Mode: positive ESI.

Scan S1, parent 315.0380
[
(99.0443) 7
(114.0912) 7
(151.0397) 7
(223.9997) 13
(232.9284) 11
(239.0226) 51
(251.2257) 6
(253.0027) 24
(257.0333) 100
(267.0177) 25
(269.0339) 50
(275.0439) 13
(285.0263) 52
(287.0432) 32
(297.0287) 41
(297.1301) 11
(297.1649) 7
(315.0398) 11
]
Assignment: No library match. Ranked ion formulas (unconfirmed): C12H12ClN2O6+ (79% of fragment height); C9H15O10S+ (82% of fragment height). Neutral losses: H2O to 297.0287, CO to 287.0432, CH2O2 to 269.0339. By mass alone: 99.0443 C5H7O2+. RT = 61 s

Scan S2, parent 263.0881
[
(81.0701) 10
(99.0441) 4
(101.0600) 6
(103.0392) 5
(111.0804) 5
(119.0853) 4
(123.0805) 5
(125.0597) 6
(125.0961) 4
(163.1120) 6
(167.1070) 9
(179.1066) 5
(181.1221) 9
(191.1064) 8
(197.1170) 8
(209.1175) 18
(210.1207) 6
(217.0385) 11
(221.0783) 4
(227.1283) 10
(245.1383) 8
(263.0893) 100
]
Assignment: Best ion formula, uncertain: C12H16NaO5+. A better scan would help confirm this. RT = 104 s.
Assigned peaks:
81.0701 C6H9+ loss of C6H7NaO5
99.0441 C5H7O2+ loss of C7H9NaO3
101.0600 C5H9O2+ loss of C7H7NaO3
103.0392 C4H7O3+ loss of C8H9NaO2
111.0804 C7H11O+ loss of C5H5NaO4
119.0853 C9H11+ loss of C3H5NaO5
125.0597 C7H9O2+ loss of C5H7NaO3
167.1070 C10H15O2+ loss of C2HNaO3
179.1066 C11H15O2+ loss of CHNaO3
221.0783 C10H14NaO4+ loss of C2H2O
263.0893 C12H16NaO5+ precursor

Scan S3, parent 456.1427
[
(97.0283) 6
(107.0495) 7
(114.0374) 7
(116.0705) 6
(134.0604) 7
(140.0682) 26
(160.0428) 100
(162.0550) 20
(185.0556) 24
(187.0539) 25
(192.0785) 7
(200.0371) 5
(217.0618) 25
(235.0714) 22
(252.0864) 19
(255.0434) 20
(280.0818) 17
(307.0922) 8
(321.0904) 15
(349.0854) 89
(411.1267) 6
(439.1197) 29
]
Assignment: Best ion formula, uncertain: C19H26N3O8S+. RT = 124 s.
Assigned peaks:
97.0283 C5H5O2+
107.0495 C7H7O+
114.0374 C5H8NS+
116.0705 C5H10NO2+
134.0604 C8H8NO+
160.0428 C6H10NO2S+
162.0550 C9H8NO2+
185.0556 C7H9N2O4+
217.0618 C11H9N2O3+
235.0714 C11H11N2O4+
252.0864 C12H14NO5+
255.0434 C10H11N2O4S+
280.0818 C13H14NO6+ loss of C6H12N2O2S
307.0922 C14H15N2O6+ loss of C5H11NO2S
321.0904 C15H17N2O4S+ loss of C4H9NO4
349.0854 C16H17N2O5S+ loss of C3H9NO3
439.1197 C19H23N2O8S+ loss of NH3

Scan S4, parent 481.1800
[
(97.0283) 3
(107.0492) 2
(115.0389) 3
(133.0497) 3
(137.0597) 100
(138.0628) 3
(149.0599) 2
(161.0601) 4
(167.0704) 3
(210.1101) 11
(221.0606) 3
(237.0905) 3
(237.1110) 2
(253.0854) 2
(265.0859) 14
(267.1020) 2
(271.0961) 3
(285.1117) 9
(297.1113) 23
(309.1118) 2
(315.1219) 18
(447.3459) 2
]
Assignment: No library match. Ranked ion formulas (unconfirmed): C22H29N2O10+ (93% of fragment height). RT = 128 s

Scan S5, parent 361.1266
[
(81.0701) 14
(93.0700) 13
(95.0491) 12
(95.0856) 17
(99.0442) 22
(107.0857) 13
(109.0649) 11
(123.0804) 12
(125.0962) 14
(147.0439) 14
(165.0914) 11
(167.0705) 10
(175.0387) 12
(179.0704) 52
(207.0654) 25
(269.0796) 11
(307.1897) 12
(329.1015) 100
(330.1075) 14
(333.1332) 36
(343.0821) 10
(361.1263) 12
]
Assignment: Likely formula C19H20O7 ([M+H]+, ion C19H21O7+). RT = 207 s.
Assigned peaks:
81.0701 C6H9+
93.0700 C7H9+
95.0491 C6H7O+
95.0856 C7H11+
99.0442 C5H7O2+
107.0857 C8H11+
109.0649 C7H9O+
147.0439 C9H7O2+
165.0914 C10H13O2+ loss of C9H8O5
167.0705 C9H11O3+ loss of C10H10O4
175.0387 C10H7O3+ loss of C9H14O4
179.0704 C10H11O3+ loss of C9H10O4
207.0654 C11H11O4+ loss of C8H10O3
269.0796 C16H13O4+ loss of C3H8O3
329.1015 C18H17O6+ loss of CH4O
333.1332 C18H21O6+ loss of CO
361.1263 C19H21O7+ precursor

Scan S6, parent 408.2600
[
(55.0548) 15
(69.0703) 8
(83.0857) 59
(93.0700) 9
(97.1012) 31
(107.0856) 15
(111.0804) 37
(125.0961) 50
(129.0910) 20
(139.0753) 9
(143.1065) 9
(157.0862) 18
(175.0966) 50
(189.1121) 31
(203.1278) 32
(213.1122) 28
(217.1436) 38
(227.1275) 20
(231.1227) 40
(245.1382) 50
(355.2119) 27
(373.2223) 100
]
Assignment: Best ion formula, uncertain: C19H38NO8+. RT = 212 s.
Assigned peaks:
55.0548 C4H7+
69.0703 C5H9+
83.0857 C6H11+
93.0700 C7H9+
97.1012 C7H13+
107.0856 C8H11+
111.0804 C7H11O+
129.0910 C7H13O2+
139.0753 C8H11O2+
143.1065 C8H15O2+
157.0862 C8H13O3+
175.0966 C8H15O4+
189.1121 C9H17O4+
203.1278 C10H19O4+
213.1122 C11H17O4+ loss of C8H21NO4
217.1436 C11H21O4+ loss of C8H17NO4
231.1227 C11H19O5+ loss of C8H19NO3
245.1382 C12H21O5+ loss of C7H17NO3
355.2119 C19H31O6+ loss of 2 H2O + NH3
373.2223 C19H33O7+ loss of H2O + NH3

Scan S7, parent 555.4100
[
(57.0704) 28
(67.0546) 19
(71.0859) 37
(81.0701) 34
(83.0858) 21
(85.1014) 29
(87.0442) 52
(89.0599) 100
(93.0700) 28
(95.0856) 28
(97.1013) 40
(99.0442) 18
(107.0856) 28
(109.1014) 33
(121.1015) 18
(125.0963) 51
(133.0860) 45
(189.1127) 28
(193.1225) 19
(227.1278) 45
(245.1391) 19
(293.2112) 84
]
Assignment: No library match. Ranked ion formulas (unconfirmed): C28H59O10+ (100% of fragment height). By mass alone: 109.1014 C8H13+, 107.0856 C8H11+, 99.0442 C5H7O2+, 97.1013 C7H13+, 95.0856 C7H11+, 93.0700 C7H9+, 89.0599 C4H9O2+, 87.0442 C4H7O2+, 85.1014 C6H13+, 83.0858 C6H11+, 81.0701 C6H9+, 71.0859 C5H11+, 67.0546 C5H7+, 57.0704 C4H9+. Commonly read as 89.0599 (polyethylene glycol unit), though other structures fit. RT = 312 s

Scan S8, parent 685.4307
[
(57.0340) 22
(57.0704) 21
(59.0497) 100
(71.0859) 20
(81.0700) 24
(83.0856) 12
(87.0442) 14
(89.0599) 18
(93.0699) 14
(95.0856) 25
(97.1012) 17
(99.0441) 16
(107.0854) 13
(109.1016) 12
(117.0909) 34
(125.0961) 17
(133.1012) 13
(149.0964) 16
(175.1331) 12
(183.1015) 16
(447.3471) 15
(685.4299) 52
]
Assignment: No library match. Ranked ion formulas (unconfirmed): C40H61O9+ (100% of fragment height). Top candidate: [M+H]+ of C40H60O9. If C40H61O9+: fragment formulas: 447.3471 C28H47O4+, 183.1015 C10H15O3+, 175.1331 C9H19O3+, 149.0964 C10H13O+, 117.0909 C6H13O2+, 109.1016 C8H13+, 107.0854 C8H11+, 99.0441 C5H7O2+, 97.1012 C7H13+, 95.0856 C7H11+, 93.0699 C7H9+, 87.0442 C4H7O2+, 83.0856 C6H11+, 81.0700 C6H9+, 71.0859 C5H11+, 59.0497 C3H7O+, 57.0704 C4H9+, 57.0340 C3H5O+. RT = 360 s

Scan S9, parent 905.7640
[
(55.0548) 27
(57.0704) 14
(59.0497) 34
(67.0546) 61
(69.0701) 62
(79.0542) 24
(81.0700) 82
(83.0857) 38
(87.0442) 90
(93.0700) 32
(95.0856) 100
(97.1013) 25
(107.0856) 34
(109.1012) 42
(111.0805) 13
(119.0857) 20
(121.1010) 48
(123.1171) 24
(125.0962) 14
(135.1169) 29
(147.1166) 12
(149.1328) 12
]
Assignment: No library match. Formula: undetermined. By mass alone: 149.1328 C11H17+, 147.1166 C11H15+, 135.1169 C10H15+, 123.1171 C9H15+, 119.0857 C9H11+, 109.1012 C8H13+, 107.0856 C8H11+, 97.1013 C7H13+, 95.0856 C7H11+, 93.0700 C7H9+, 87.0442 C4H7O2+, 83.0857 C6H11+, 81.0700 C6H9+, 79.0542 C6H7+, 69.0701 C5H9+, 67.0546 C5H7+, 59.0497 C3H7O+, 57.0704 C4H9+, 55.0548 C4H7+. RT = 374 s

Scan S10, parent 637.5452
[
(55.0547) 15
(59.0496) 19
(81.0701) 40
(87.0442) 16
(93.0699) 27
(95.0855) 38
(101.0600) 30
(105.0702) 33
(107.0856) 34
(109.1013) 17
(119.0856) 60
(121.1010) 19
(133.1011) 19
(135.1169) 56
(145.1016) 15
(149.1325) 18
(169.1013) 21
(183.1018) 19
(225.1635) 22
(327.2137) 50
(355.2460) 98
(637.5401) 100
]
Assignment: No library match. Formula: undetermined. By mass alone: 169.1013 C13H13+, 149.1325 C11H17+, 145.1016 C11H13+, 135.1169 C10H15+, 119.0856 C9H11+, 109.1013 C8H13+, 107.0856 C8H11+, 105.0702 C8H9+, 101.0600 C5H9O2+, 95.0855 C7H11+, 93.0699 C7H9+, 87.0442 C4H7O2+, 81.0701 C6H9+, 59.0496 C3H7O+, 55.0547 C4H7+. RT = 377 s

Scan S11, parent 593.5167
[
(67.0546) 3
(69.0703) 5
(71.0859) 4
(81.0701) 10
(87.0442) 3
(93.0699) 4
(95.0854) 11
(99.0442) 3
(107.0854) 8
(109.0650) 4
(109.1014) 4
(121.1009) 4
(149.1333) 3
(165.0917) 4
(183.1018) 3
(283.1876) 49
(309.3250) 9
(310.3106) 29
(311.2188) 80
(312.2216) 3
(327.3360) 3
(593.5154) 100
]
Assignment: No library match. Formula: undetermined. By mass alone: 109.1014 C8H13+, 107.0854 C8H11+, 95.0854 C7H11+, 93.0699 C7H9+, 81.0701 C6H9+, 71.0859 C5H11+, 69.0703 C5H9+. RT = 385 s

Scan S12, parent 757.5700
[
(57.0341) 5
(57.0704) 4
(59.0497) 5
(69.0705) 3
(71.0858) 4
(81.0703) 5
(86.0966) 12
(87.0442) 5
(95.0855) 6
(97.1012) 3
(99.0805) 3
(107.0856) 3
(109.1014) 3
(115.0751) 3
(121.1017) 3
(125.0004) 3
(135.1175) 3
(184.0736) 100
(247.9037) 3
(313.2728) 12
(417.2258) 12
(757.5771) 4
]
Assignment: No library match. Formula: undetermined. By mass alone: 95.0855 C7H11+, 87.0442 C4H7O2+, 86.0966 C5H12N+, 59.0497 C3H7O+, 57.0341 C3H5O+. RT = 398 s

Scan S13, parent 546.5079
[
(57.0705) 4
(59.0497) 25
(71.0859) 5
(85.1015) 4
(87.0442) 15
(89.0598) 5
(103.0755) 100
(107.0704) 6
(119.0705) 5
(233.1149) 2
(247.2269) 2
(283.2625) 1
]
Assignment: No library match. Ranked ion formulas (unconfirmed): C32H68NO5+ (96% of fragment height). Top candidate: [M+NH4]+ of C32H64O5. If C32H68NO5+: fragment formulas: 119.0705 C5H11O3+, 107.0704 C4H11O3+, 103.0755 C5H11O2+, 87.0442 C4H7O2+, 71.0859 C5H11+, 59.0497 C3H7O+, 57.0705 C4H9+. RT = 402 s

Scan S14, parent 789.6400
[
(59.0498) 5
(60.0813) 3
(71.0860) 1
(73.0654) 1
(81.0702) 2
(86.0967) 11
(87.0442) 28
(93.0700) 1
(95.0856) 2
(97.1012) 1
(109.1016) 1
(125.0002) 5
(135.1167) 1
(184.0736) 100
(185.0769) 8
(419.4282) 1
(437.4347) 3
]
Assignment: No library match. Formula: undetermined. By mass alone: 87.0442 C4H7O2+, 86.0967 C5H12N+, 59.0498 C3H7O+. RT = 409 s

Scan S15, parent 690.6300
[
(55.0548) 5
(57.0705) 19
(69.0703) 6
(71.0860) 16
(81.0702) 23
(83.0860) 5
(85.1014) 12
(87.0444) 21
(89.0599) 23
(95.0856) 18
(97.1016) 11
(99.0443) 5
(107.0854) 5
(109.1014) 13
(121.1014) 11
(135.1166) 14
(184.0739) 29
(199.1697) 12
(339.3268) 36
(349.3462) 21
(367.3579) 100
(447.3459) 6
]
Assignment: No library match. Formula: undetermined. By mass alone: 135.1166 C10H15+, 109.1014 C8H13+, 107.0854 C8H11+, 99.0443 C5H7O2+, 97.1016 C7H13+, 95.0856 C7H11+, 89.0599 C4H9O2+, 87.0444 C4H7O2+, 85.1014 C6H13+, 83.0860 C6H11+, 81.0702 C6H9+, 71.0860 C5H11+, 69.0703 C5H9+, 57.0705 C4H9+, 55.0548 C4H7+. Commonly read as 89.0599 (polyethylene glycol unit), though other structures fit. RT = 414 s

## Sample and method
Sample origin: Homo sapiens
Acquired on: Q Exactive
Sample: material: arm skin; extract: ethanol-water (9:1); clinical group: healthy; method: C18 positive ESI, Q Exactive
Project: Amerindians UrbanizationGradient
Accession: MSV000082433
